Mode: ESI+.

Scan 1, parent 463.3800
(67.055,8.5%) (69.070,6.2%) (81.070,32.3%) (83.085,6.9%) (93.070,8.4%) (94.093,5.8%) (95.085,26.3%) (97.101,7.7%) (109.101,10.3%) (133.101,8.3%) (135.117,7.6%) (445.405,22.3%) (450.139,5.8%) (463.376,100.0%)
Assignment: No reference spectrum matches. Formula: undetermined. Fragments with one fitting formula: 135.117 C10H15+, 133.101 C10H13+, 109.101 C8H13+, 97.101 C7H13+, 95.085 C7H11+, 93.070 C7H9+, 83.085 C6H11+, 81.070 C6H9+, 69.070 C5H9+, 67.055 C5H7+. Retention 8.4 min.

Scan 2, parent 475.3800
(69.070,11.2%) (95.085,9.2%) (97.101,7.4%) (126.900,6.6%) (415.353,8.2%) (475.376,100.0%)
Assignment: Tentative composition C30H51O4+. This scan alone may not settle the call. Retention 8.4 min.
Fragment ions: 69.070: C5H9+; 95.085: C7H11+; 97.101: C7H13+; 475.376: C30H51O4+ precursor

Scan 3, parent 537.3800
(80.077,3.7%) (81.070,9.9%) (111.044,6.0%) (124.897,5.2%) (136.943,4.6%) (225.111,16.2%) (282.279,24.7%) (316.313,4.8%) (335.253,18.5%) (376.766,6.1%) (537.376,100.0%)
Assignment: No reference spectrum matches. Formula: undetermined. Fragments with one fitting formula: 111.044 C6H7O2+, 81.070 C6H9+. Retention 8.4 min.

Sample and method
Organism: Mus musculus
Acquired on: Q Exactive
Preparation in this study: Serum extracted with methanol-water (4:1), with sulfonamide internal standards; reverse-phase C18 LC, Q Exactive, positive electrospray.
Study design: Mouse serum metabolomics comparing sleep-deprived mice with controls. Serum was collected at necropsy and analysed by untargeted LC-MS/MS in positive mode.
This injection: method: C18 reverse phase, positive mode, Q Exactive; strain: C57BL/6N; treatment: sleep deprivation; material: serum; extract: methanol-water (4:1)
Study: ONR Primary - plasma
